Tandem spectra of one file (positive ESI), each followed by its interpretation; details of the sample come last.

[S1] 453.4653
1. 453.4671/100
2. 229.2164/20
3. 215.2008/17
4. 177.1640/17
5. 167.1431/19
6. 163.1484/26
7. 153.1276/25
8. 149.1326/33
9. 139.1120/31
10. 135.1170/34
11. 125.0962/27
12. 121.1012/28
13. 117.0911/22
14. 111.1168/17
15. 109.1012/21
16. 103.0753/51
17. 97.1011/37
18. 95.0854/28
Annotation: Tentatively methyl nonacosanoate, CCCCCCCCCCCCCCCCCCCCCCCCCCCCC(=O)OC or a related isomer (C30H60O2, [M+H]+). Likely class: Fatty Acyls. Confidence 0.51. RT = 3952 s.
Candidates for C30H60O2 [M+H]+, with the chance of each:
- 0.37 methyl nonacosanoate, CCCCCCCCCCCCCCCCCCCCCCCCCCCCC(=O)OC
- 0.06 ethyl octacosanoate, CCCCCCCCCCCCCCCCCCCCCCCCCCCC(=O)OCC
- 0.04 Octyl docosanoate, CCCCCCCCCCCCCCCCCCCCCC(=O)OCCCCCCCC
- 0.53 something else
Assigned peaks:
- 95.0854 C7H11+
- 97.1011 C7H13+
- 103.0753 C5H11O2+
- 109.1012 C8H13+
- 111.1168 C8H15+
- 117.0911 C6H13O2+
- 121.1012 C9H13+
- 125.0962 C8H13O+
- 135.1170 C10H15+
- 139.1120 C9H15O+
- 149.1326 C11H17+
- 153.1276 C10H17O+
- 163.1484 C12H19+
- 167.1431 C11H19O+
- 177.1640 C13H21+
- 215.2008 C13H27O2+
- 229.2164 C14H29O2+
- 453.4671 C30H61O2+ (precursor)

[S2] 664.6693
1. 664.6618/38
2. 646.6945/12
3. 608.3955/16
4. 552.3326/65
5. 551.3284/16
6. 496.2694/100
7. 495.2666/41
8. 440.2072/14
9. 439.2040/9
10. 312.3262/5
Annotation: Reads as inorganic or metal-containing ion. A better scan would help confirm this. Confidence 0.77. RT = 3853 s

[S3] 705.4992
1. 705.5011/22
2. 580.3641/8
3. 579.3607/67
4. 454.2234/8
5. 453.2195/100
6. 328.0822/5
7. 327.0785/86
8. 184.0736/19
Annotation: Tentative composition C45H70O4P+. Confidence 0.67. RT = 3896 s.
Candidates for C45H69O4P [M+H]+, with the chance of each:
- 0.09 tris(2-nonylphenyl) phosphate, CCCCCCCCCc1ccccc1OP(=O)(Oc1ccccc1CCCCCCCCC)Oc1ccccc1CCCCCCCCC
- 0.07 tris[2-(7-methyloctyl)phenyl] phosphate, CC(C)CCCCCCc1ccccc1OP(=O)(Oc1ccccc1CCCCCCC(C)C)Oc1ccccc1CCCCCCC(C)C
- 0.07 tris(4-nonylphenyl) phosphate, CCCCCCCCCc1ccc(OP(=O)(Oc2ccc(CCCCCCCCC)cc2)Oc2ccc(CCCCCCCCC)cc2)cc1
- 0.04 CCCCCCC(C)(C)c1ccc(OP(=O)(Oc2ccc(C(C)(C)CCCCCC)cc2)Oc2ccc(C(C)(C)CCCCCC)cc2)cc1 (in silico)
- 0.73 something else
Assigned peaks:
- 327.0785 C18H16O4P+
- 453.2195 C27H34O4P+
- 579.3607 C36H52O4P+
- 705.5011 C45H70O4P+ (precursor)

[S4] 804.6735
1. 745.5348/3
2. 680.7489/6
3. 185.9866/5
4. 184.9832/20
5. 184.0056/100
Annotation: Tentative composition C46H93NO7P+. What was isolated is the M+2 isotope of that ion. RT = 3879 s

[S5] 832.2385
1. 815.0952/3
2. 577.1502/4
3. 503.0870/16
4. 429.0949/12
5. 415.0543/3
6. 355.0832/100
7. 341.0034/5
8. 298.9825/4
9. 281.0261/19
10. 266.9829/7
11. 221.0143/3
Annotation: Reads as siloxane background ion. A better scan would help confirm this. Confidence 0.93. RT = 3911 s

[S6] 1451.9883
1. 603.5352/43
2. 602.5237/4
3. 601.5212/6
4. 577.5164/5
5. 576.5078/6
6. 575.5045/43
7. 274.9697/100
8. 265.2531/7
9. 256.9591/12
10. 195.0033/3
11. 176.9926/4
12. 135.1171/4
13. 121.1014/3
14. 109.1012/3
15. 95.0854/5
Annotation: Ion C79H146NaO17P2+, likely [M+Na]+ of C79H146O17P2; structure open. Likely class: Glycerophospholipids. Confidence 0.78. RT = 3993 s.
Assigned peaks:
- 95.0854 C7H11+
- 176.9926 C3H7NaO5P+
- 256.9591 C3H8NaO8P2+
- 265.2531 C18H33O+
- 274.9697 C3H10NaO9P2+

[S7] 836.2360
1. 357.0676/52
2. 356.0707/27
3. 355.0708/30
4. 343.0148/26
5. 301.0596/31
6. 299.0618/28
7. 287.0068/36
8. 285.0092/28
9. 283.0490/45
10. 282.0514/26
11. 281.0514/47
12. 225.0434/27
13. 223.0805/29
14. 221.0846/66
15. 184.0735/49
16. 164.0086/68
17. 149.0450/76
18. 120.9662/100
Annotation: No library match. No formula scored well. RT = 3919 s

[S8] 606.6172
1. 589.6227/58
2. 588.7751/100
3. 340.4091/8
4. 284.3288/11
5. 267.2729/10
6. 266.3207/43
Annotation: Composition C40H80NO2+; not identified further. A better scan would help confirm this. Some main peaks are unassigned, so the spectrum may be mixed. RT = 3849 s

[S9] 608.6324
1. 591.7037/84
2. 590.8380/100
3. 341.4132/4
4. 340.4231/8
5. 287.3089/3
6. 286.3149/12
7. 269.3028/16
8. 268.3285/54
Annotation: Composition C40H82NO2+; not identified further. A better scan would help confirm this. Some main peaks are unassigned, so the spectrum may be mixed. RT = 3935 s

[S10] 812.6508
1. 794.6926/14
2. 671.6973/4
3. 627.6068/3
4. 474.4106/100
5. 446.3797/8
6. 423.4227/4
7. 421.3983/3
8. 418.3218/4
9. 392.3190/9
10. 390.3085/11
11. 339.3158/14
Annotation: Composition C47H91NO7P+; not identified further. A better scan would help confirm this. RT = 3905 s

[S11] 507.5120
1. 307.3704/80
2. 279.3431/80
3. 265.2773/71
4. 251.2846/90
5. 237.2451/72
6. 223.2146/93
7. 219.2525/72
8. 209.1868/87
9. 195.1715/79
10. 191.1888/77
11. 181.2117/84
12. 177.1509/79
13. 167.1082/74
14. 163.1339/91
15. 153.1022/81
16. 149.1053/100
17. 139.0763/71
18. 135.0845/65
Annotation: Tentative composition C34H67O2+. A better scan would help confirm this. RT = 3951 s

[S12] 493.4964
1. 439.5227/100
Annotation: Tentative composition C33H65O2+. A better scan would help confirm this. Some main peaks are unassigned, so the spectrum may be mixed. RT = 3900 s

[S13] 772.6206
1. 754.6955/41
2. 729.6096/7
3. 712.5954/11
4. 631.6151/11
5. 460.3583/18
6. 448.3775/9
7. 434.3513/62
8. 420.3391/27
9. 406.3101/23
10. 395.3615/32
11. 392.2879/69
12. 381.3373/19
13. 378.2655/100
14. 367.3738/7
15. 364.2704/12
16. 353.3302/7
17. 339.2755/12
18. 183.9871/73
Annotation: Tentative composition C44H87NO7P+. A better scan would help confirm this. RT = 3855 s

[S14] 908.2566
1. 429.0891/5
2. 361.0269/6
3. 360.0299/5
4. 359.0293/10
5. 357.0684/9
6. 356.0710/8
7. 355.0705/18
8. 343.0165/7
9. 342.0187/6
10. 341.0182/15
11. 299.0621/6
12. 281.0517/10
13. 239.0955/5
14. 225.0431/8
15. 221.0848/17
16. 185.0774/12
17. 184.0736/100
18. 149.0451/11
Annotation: Reads as siloxane background ion. Confidence 0.95. RT = 3987 s

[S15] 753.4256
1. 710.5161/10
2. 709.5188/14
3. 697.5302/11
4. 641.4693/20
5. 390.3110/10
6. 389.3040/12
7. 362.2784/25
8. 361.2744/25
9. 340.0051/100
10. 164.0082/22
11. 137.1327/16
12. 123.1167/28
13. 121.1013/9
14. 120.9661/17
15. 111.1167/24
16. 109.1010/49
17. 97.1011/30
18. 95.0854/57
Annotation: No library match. No formula scored well. Fragments with one fitting formula: 137.1327 C10H17+, 123.1167 C9H15+, 121.1013 C9H13+, 111.1167 C8H15+, 109.1010 C8H13+, 97.1011 C7H13+, 95.0854 C7H11+. RT = 3851 s

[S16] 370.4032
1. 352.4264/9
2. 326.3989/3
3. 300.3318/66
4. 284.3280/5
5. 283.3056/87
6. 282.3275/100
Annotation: Composition C24H52NO+; not identified further. A better scan would help confirm this. Some main peaks are unassigned, so the spectrum may be mixed. RT = 3841 s

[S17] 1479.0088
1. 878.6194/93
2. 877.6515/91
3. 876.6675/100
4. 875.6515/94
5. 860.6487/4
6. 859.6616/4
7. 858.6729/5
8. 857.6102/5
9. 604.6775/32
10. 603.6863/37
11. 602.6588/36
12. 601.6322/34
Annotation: Tentative composition C81H148NaO17P2+. What was isolated is the M+1 isotope of that ion. RT = 4000 s

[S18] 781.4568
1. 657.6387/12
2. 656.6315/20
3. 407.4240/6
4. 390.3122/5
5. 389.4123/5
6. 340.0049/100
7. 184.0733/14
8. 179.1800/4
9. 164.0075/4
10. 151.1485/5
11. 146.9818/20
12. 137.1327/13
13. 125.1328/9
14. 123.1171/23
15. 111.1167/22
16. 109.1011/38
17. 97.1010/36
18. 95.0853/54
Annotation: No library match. No formula scored well. Fragments with one fitting formula: 137.1327 C10H17+, 125.1328 C9H17+, 123.1171 C9H15+, 111.1167 C8H15+, 109.1011 C8H13+, 97.1010 C7H13+, 95.0853 C7H11+. RT = 3955 s

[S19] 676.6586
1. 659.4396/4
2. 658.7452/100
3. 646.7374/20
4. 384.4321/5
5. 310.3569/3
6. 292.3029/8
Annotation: Composition C44H86NO3+; not identified further. A better scan would help confirm this. Some main peaks are unassigned, so the spectrum may be mixed. RT = 3878 s

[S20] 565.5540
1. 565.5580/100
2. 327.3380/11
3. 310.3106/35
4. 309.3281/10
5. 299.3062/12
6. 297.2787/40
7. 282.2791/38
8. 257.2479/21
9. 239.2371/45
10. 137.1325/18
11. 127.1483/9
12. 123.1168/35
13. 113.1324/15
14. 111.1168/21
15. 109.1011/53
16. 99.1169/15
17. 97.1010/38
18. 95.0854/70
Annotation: Tentative composition C37H73O3+. Another ion of the same compound would help confirm this. Confidence 0.52. RT = 3922 s.
Assigned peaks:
- 95.0854 C7H11+
- 97.1010 C7H13+
- 99.1169 C7H15+
- 109.1011 C8H13+
- 111.1168 C8H15+
- 113.1324 C8H17+
- 123.1168 C9H15+
- 127.1483 C9H19+
- 137.1325 C10H17+
- 239.2371 C16H31O+
- 257.2479 C16H33O2+
- 297.2787 C19H37O2+
- 565.5580 C37H73O3+ (precursor)

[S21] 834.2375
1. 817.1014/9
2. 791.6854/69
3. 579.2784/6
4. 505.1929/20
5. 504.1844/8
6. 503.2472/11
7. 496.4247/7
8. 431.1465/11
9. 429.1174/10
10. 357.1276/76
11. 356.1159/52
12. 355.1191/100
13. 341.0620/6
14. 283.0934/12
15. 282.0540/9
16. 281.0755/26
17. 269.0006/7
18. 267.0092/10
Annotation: Reads as siloxane background ion. A better scan would help confirm this. Confidence 0.93. RT = 3911 s

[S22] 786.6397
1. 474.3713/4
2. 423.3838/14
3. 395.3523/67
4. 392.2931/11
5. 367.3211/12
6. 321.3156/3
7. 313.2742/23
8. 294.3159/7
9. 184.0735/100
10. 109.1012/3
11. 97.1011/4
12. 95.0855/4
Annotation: A weak lead: PE O-40:2, C45H88NO7P, [M+H]+. Confidence 0.55. RT = 3893 s.
Assigned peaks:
- 184.0735 C5H15NO4P+
- 294.3159 C20H40N+
- 313.2742 C19H37O3+
- 367.3211 C23H43O3+
- 392.2931 C20H43NO4P+
- 395.3523 C25H47O3+
- 423.3838 C27H51O3+

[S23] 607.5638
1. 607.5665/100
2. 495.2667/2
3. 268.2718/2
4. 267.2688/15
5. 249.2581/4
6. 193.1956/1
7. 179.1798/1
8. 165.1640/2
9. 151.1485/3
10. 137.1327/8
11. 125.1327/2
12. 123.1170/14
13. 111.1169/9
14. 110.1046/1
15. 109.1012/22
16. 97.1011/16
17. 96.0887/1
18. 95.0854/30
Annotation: Composition C39H75O4+; not identified further. Likely class: Glycerolipids. Confidence 1.00. RT = 3915 s.
Assigned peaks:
- 95.0854 C7H11+
- 97.1011 C7H13+
- 109.1012 C8H13+
- 111.1169 C8H15+
- 123.1170 C9H15+
- 125.1327 C9H17+
- 137.1327 C10H17+
- 151.1485 C11H19+
- 165.1640 C12H21+
- 193.1956 C14H25+
- 249.2581 C18H33+
- 267.2688 C18H35O+
- 607.5665 C39H75O4+ (precursor)

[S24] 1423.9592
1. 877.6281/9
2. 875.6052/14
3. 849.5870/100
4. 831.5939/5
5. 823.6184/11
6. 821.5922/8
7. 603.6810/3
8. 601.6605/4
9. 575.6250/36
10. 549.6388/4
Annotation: Tentative composition C77H142NaO17P2+. A better scan would help confirm this. Some main peaks are unassigned, so the spectrum may be mixed. RT = 3943 s

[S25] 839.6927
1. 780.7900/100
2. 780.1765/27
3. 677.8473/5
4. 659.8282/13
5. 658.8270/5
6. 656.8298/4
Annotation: Tentative composition C47H97N2NaO6P+. A better scan would help confirm this. Some main peaks are unassigned, so the spectrum may be mixed. RT = 3865 s

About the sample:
Organism: Homo sapiens
Instrument: LTQ Orbitrap Velos
Treatment: icMERS-CoV infection
Method: lipidomics, positive mode
Material: Calu-3 2B4 cells
Time: 12 hours
Dataset: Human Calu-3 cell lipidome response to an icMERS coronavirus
